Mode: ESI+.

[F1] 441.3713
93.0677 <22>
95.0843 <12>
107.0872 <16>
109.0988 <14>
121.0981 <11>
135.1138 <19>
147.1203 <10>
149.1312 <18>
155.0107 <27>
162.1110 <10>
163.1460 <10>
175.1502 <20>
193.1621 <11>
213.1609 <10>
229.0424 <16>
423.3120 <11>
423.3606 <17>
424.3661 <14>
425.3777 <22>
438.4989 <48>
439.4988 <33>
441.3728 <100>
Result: Tentative composition C30H49O2+. Some main peaks are unassigned, so the spectrum may be mixed. Observed at 496 s.

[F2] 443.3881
81.0718 <21>
109.1047 <23>
121.1012 <28> (C9H13+)
133.1006 <37> (C10H13+)
137.1334 <17>
149.1299 <14>
155.0076 <14>
159.1168 <18> (C12H15+)
161.1318 <31> (C12H17+)
163.1468 <31> (C12H19+)
175.1489 <38> (C13H19+)
177.1597 <49>
203.1797 <24> (C15H23+)
247.2086 <17>
407.3641 <23> (C30H47+ (2 H2O lost))
423.3621 <40>
424.3677 <13>
425.3770 <100> (C30H49O+ (H2O lost))
426.3831 <20>
428.3637 <19> (C29H48O2+•)
441.3749 <18>
443.3835 <21> (C30H51O2+ (precursor))
Result: Likely formula C30H50O2 ([M+H]+, ion C30H51O2+). Confidence 0.84. Observed at 498 s.
Chance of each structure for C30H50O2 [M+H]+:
7% Canophyllol, CC1C(=O)CCC2C1(C)CCC1C2(C)CCC2(C)C3CC(C)(C)CCC3(CO)CCC12C
5% 29-Hydroxyfriedelan-3-one, CC1C(=O)CCC2C1(C)CCC1C2(C)CCC2(C)C3CC(C)(CO)CCC3(C)CCC12C
3% Betulin, C=C(C)C1CCC2(CO)CCC3(C)C(CCC4C5(C)CCC(O)C(C)(C)C5CCC43C)C12
85% not listed

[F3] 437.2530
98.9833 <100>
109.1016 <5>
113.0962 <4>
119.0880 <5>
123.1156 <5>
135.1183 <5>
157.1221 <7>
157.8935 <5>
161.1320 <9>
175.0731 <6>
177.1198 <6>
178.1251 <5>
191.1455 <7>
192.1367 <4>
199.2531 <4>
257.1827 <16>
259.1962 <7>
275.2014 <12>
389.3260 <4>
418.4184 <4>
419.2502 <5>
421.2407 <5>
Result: Neutral losses: C6H10O5 to 275.2014. Small ions: 161.1320 C12H17+, 109.1016 C8H13+. Observed at 500 s.

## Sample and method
Sample origin: Homo sapiens
Instrument: maXis
Study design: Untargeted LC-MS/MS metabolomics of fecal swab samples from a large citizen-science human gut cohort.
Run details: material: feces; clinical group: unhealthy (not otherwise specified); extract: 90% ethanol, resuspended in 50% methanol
Data set: AmericanGut3K dataset
Keywords: Fecal
Repository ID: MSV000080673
